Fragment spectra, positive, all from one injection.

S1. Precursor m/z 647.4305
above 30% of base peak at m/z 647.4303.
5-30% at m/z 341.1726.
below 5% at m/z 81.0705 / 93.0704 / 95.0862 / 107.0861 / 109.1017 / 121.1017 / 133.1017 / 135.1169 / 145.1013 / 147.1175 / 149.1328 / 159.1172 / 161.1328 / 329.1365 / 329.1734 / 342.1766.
Small ions: 109.1017 C8H13+, 107.0861 C8H11+, 95.0862 C7H11+, 93.0704 C7H9+, 81.0705 C6H9+. Retention 371 s.

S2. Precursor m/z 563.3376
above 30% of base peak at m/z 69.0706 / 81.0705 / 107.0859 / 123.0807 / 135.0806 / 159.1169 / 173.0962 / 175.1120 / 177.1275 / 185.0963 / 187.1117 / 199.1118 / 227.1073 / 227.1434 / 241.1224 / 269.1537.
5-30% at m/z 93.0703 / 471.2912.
Small ions: 135.0806 C9H11O+, 123.0807 C8H11O+, 107.0859 C8H11+, 93.0703 C7H9+, 81.0705 C6H9+, 69.0706 C5H9+. Retention 372 s.

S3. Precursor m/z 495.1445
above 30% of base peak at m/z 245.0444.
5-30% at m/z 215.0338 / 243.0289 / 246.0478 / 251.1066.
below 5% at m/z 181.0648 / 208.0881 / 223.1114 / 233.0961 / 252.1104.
No annotation. Retention 375 s.

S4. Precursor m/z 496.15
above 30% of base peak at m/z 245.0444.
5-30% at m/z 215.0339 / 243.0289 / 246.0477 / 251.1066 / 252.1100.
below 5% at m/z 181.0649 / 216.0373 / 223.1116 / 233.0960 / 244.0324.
No annotation. Retention 375 s.

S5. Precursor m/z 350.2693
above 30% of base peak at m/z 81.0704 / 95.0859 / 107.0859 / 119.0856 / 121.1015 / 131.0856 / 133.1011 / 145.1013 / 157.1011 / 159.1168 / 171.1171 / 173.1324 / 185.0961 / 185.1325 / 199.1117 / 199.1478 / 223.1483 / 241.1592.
Small ions: 173.1324 C13H17+, 131.0856 C10H11+, 119.0856 C9H11+, 107.0859 C8H11+, 95.0859 C7H11+, 81.0704 C6H9+. Retention 376 s.

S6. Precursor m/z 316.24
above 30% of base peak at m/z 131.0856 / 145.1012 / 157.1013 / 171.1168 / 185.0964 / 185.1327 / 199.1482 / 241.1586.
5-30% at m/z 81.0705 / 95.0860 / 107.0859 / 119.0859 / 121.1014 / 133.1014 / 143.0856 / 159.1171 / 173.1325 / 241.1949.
Small ions: 173.1325 C13H17+, 171.1168 C13H15+, 157.1013 C12H13+, 143.0856 C11H11+, 131.0856 C10H11+, 119.0859 C9H11+, 107.0859 C8H11+, 95.0860 C7H11+, 81.0705 C6H9+. Retention 376 s.

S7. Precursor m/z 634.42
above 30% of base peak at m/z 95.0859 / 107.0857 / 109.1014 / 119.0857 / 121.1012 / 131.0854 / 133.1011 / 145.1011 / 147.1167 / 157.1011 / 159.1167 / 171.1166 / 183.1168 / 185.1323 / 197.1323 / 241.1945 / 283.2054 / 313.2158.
Small ions: 171.1166 C13H15+, 157.1011 C12H13+, 131.0854 C10H11+, 119.0857 C9H11+, 109.1014 C8H13+, 107.0857 C8H11+, 95.0859 C7H11+. Retention 378 s.

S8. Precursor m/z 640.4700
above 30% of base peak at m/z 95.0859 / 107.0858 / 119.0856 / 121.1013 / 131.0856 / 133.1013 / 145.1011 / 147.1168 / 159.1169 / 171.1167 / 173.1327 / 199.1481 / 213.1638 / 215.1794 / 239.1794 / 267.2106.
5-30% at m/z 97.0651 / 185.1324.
Small ions: 173.1327 C13H17+, 171.1167 C13H15+, 131.0856 C10H11+, 119.0856 C9H11+, 107.0858 C8H11+, 97.0651 C6H9O+, 95.0859 C7H11+. Retention 378 s.

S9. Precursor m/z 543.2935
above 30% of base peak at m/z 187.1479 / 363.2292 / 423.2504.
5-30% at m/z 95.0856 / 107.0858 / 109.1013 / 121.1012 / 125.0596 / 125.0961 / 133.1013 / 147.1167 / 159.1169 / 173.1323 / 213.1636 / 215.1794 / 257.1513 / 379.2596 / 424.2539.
Small ions: 173.1323 C13H17+, 125.0961 C8H13O+, 125.0596 C7H9O2+, 109.1013 C8H13+, 107.0858 C8H11+, 95.0856 C7H11+. Retention 381 s.

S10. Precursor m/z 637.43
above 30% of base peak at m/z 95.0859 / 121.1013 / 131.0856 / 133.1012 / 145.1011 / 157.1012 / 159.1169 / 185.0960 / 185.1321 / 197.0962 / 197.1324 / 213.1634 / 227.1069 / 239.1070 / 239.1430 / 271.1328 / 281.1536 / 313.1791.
Small ions: 157.1012 C12H13+, 131.0856 C10H11+, 95.0859 C7H11+. Retention 383 s.

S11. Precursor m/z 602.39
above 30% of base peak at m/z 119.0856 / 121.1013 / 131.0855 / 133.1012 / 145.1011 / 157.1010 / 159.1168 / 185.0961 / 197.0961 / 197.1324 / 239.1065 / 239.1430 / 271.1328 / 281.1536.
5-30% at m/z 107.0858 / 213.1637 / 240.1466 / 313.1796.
Small ions: 157.1010 C12H13+, 131.0855 C10H11+, 119.0856 C9H11+, 107.0858 C8H11+. Retention 383 s.

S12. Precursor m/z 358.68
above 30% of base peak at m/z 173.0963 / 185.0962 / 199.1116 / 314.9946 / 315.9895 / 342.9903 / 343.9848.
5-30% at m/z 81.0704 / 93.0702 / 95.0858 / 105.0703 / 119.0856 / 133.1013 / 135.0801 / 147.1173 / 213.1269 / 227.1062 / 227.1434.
Small ions: 119.0856 C9H11+, 105.0703 C8H9+, 95.0858 C7H11+, 93.0702 C7H9+, 81.0704 C6H9+. Retention 383 s.

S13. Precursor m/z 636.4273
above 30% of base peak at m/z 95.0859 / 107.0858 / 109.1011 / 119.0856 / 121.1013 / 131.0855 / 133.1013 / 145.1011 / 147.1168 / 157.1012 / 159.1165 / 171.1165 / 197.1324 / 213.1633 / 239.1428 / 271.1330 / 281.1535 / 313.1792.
Small ions: 171.1165 C13H15+, 157.1012 C12H13+, 131.0855 C10H11+, 119.0856 C9H11+, 109.1011 C8H13+, 107.0858 C8H11+, 95.0859 C7H11+. Retention 385 s.

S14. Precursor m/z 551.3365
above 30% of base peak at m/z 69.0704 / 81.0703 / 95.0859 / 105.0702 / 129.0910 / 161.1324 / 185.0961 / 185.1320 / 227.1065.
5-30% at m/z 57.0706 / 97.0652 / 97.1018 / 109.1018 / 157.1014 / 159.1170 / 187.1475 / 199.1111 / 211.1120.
Small ions: 161.1324 C12H17+, 157.1014 C12H13+, 129.0910 C7H13O2+, 109.1018 C8H13+, 105.0702 C8H9+, 97.1018 C7H13+, 97.0652 C6H9O+, 95.0859 C7H11+, 81.0703 C6H9+, 69.0704 C5H9+, 57.0706 C4H9+. Retention 390 s.

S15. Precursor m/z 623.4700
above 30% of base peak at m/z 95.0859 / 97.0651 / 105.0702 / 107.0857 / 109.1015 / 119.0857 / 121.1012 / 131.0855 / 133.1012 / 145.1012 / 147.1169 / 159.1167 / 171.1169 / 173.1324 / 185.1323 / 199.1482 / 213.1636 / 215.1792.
Small ions: 173.1324 C13H17+, 171.1169 C13H15+, 131.0855 C10H11+, 119.0857 C9H11+, 109.1015 C8H13+, 107.0857 C8H11+, 105.0702 C8H9+, 97.0651 C6H9O+, 95.0859 C7H11+. Retention 392 s.

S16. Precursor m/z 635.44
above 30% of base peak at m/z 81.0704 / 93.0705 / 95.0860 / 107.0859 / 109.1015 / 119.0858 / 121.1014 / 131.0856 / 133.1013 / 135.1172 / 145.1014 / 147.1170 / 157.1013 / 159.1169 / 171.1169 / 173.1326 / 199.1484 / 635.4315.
Small ions: 173.1326 C13H17+, 171.1169 C13H15+, 157.1013 C12H13+, 131.0856 C10H11+, 119.0858 C9H11+, 109.1015 C8H13+, 107.0859 C8H11+, 95.0860 C7H11+, 93.0705 C7H9+, 81.0704 C6H9+. Retention 394 s.

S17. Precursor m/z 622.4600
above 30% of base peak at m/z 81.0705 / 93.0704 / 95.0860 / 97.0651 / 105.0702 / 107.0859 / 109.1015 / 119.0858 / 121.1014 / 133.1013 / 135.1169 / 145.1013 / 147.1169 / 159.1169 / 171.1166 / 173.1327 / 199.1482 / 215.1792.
Small ions: 173.1327 C13H17+, 171.1166 C13H15+, 119.0858 C9H11+, 109.1015 C8H13+, 107.0859 C8H11+, 105.0702 C8H9+, 97.0651 C6H9O+, 95.0860 C7H11+, 93.0704 C7H9+, 81.0705 C6H9+. Retention 395 s.

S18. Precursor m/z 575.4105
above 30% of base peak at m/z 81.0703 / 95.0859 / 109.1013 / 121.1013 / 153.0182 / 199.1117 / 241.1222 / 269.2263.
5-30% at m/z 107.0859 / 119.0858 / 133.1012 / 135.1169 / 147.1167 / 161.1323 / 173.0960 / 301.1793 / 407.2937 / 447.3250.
Small ions: 161.1323 C12H17+, 119.0858 C9H11+, 109.1013 C8H13+, 107.0859 C8H11+, 95.0859 C7H11+, 81.0703 C6H9+. Retention 395 s.

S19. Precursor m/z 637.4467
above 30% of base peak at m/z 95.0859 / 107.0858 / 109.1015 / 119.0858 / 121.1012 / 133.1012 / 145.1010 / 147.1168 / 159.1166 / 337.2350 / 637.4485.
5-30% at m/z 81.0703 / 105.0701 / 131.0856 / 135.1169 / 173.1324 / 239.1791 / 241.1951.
Small ions: 173.1324 C13H17+, 131.0856 C10H11+, 119.0858 C9H11+, 109.1015 C8H13+, 107.0858 C8H11+, 105.0701 C8H9+, 95.0859 C7H11+, 81.0703 C6H9+. Retention 396 s.

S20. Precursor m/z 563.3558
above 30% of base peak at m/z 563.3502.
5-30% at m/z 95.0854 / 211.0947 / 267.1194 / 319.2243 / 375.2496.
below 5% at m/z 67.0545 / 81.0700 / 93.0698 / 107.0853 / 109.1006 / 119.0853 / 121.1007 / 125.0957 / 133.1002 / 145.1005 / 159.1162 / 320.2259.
Small ions: 119.0853 C9H11+, 107.0853 C8H11+, 95.0854 C7H11+, 93.0698 C7H9+, 81.0700 C6H9+, 67.0545 C5H7+. Retention 397 s.

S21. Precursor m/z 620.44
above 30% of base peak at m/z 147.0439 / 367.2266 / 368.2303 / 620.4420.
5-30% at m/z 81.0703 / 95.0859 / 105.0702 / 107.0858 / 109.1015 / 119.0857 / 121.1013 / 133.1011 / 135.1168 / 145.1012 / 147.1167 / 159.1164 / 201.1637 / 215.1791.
Small ions: 119.0857 C9H11+, 109.1015 C8H13+, 107.0858 C8H11+, 105.0702 C8H9+, 95.0859 C7H11+, 81.0703 C6H9+. Retention 400 s.

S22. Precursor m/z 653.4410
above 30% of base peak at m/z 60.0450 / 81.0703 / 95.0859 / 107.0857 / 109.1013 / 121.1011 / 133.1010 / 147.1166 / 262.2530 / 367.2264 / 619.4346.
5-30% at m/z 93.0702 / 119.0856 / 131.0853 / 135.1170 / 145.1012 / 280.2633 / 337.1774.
Small ions: 131.0853 C10H11+, 119.0856 C9H11+, 109.1013 C8H13+, 107.0857 C8H11+, 95.0859 C7H11+, 93.0702 C7H9+, 81.0703 C6H9+, 60.0450 C2H6NO+. Retention 400 s.

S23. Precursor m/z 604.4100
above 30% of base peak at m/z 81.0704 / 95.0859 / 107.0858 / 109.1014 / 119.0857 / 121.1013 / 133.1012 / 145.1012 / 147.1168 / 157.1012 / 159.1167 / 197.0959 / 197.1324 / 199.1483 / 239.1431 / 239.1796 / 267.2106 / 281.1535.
Small ions: 157.1012 C12H13+, 119.0857 C9H11+, 109.1014 C8H13+, 107.0858 C8H11+, 95.0859 C7H11+, 81.0704 C6H9+. Retention 407 s.

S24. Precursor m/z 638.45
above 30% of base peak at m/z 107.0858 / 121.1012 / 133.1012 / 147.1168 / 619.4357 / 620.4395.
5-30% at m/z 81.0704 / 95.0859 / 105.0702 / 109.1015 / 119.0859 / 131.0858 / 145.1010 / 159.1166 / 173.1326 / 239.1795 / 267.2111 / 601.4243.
Small ions: 173.1326 C13H17+, 131.0858 C10H11+, 119.0859 C9H11+, 109.1015 C8H13+, 107.0858 C8H11+, 105.0702 C8H9+, 95.0859 C7H11+, 81.0704 C6H9+. Retention 407 s.

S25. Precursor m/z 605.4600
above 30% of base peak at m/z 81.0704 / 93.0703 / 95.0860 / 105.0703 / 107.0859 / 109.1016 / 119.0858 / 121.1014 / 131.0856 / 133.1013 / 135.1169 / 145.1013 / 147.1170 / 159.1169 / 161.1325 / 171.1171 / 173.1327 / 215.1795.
Small ions: 173.1327 C13H17+, 171.1171 C13H15+, 161.1325 C12H17+, 131.0856 C10H11+, 119.0858 C9H11+, 109.1016 C8H13+, 107.0859 C8H11+, 105.0703 C8H9+, 95.0860 C7H11+, 93.0703 C7H9+, 81.0704 C6H9+. Retention 410 s.

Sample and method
Organism or sample type: Euphorbiaceae
MS platform: Q-Exactive Plus
Preparation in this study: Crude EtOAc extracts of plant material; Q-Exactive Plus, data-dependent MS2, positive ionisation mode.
Material: plant crude extract
Setting: New Caledonia
Method: Q-Exactive Plus, ddMS2, positive mode
Extract: ethyl acetate
Data set: New Caledonian Euphorbiaceae part1
